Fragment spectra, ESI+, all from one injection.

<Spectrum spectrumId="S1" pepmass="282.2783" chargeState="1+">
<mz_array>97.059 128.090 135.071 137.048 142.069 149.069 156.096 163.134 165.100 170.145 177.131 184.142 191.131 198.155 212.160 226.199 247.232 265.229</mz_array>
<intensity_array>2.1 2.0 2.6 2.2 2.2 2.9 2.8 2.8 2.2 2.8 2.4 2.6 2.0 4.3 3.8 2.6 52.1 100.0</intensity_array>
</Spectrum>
Tentative composition C18H36NO+. Some main peaks are unassigned, so the spectrum may be mixed. Elutes at 3791 s.

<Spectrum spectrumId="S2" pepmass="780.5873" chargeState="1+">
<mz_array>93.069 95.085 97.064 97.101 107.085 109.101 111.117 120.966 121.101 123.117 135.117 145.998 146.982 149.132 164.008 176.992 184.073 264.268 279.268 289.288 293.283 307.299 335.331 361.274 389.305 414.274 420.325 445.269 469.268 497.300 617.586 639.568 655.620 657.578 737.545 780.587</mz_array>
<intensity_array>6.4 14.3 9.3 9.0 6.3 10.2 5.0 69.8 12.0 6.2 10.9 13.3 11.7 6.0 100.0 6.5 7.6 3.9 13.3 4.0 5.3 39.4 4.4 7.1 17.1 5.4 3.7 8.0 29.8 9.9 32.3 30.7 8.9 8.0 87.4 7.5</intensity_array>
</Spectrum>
Neutral losses: C2H8NO4P to 639.568. Low-mass fragments fit 149.132 C11H17+, 135.117 C10H15+, 123.117 C9H15+, 121.101 C9H13+, 111.117 C8H15+, 109.101 C8H13+, 107.085 C8H11+, 97.101 C7H13+, 97.064 C6H9O+, 95.085 C7H11+, 93.069 C7H9+. No confident formula. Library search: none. Elutes at 3792 s.

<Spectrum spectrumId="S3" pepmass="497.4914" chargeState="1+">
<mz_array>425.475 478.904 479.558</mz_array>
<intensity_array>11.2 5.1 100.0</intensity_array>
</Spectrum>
Tentative composition C32H65O3+. A better scan would help confirm this. Some main peaks are unassigned, so the spectrum may be mixed. Elutes at 3833 s.

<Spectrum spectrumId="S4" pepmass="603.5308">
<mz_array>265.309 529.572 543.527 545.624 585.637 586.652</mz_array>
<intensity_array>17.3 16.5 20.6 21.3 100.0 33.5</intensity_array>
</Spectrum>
Reads as inorganic or metal-containing ion. Confidence 0.65. Elutes at 3831 s.

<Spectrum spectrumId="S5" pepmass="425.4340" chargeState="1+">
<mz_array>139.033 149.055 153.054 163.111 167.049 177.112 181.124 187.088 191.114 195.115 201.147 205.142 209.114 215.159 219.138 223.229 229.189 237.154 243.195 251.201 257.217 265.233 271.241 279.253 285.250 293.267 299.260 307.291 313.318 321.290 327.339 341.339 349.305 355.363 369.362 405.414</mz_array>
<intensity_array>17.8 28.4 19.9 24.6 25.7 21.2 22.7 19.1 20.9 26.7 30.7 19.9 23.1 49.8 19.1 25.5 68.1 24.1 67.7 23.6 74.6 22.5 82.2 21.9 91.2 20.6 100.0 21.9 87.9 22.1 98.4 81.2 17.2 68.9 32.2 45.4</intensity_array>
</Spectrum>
Tentative composition C28H57O2+. Some main peaks are unassigned, so the spectrum may be mixed. Elutes at 3832 s.

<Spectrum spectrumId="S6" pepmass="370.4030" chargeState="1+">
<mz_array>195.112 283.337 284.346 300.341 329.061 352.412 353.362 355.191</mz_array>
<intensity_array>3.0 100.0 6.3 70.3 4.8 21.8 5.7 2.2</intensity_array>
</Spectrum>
Composition C24H52NO+; not identified further. A better scan would help confirm this. Elutes at 3842 s.

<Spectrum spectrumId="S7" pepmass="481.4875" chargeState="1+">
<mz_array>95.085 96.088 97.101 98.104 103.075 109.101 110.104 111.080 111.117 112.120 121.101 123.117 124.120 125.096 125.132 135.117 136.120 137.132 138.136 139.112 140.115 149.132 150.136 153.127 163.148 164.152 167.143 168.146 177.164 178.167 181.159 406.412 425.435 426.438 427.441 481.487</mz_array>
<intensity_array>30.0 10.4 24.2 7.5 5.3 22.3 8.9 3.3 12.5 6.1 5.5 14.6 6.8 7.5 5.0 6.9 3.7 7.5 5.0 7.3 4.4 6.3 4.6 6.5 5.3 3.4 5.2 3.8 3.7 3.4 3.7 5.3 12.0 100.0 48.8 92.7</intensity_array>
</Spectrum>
Low-mass fragments fit 167.143 C11H19O+, 163.148 C12H19+, 153.127 C10H17O+, 149.132 C11H17+, 139.112 C9H15O+, 137.132 C10H17+, 135.117 C10H15+, 125.132 C9H17+, 125.096 C8H13O+, 123.117 C9H15+, 121.101 C9H13+, 111.117 C8H15+, 109.101 C8H13+, 103.075 C5H11O2+, 97.101 C7H13+, 95.085 C7H11+. No confident formula. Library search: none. Elutes at 3837 s.

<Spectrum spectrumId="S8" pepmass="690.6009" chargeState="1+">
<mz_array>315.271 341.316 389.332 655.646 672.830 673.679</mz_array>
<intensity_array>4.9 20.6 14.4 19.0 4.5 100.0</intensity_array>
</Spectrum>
Tentative composition C43H80NO5+. Some main peaks are unassigned, so the spectrum may be mixed. Elutes at 3806 s.

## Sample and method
Organism: Homo sapiens
MS platform: LTQ Orbitrap Velos
Treatment: MERS-CoV delta4b mutant infection
Method: lipidomics, positive mode
Time: 7 hours
Material: Calu-3 2B4 cells
Project: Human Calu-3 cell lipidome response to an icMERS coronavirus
